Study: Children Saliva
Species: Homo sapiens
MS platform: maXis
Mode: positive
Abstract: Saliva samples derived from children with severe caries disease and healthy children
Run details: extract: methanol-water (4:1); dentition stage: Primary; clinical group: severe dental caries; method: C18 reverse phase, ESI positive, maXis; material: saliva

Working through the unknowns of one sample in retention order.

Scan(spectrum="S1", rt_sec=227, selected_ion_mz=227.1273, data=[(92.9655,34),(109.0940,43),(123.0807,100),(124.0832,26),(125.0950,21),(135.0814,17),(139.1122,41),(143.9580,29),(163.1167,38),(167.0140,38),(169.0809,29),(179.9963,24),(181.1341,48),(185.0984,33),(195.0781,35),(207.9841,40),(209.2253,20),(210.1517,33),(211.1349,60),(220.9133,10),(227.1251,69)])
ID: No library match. No confident formula. By mass alone: 139.1122 C9H15O+, 135.0814 C9H11O+.

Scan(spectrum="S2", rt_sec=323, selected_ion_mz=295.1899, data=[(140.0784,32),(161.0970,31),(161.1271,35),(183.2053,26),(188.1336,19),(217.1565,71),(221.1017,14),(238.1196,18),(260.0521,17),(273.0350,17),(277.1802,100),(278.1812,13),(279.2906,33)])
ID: Best ion formula, uncertain: C17H27O4+. Some main peaks are unassigned, so the spectrum may be mixed.

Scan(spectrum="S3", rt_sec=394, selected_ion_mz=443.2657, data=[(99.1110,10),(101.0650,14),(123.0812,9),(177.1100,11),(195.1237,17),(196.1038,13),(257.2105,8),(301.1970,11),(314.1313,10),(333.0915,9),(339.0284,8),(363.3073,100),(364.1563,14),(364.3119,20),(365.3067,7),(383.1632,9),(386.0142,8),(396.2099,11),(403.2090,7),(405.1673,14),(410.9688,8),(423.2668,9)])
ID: Best ion formula, uncertain: C20H43O8S+. A better scan would help confirm this.
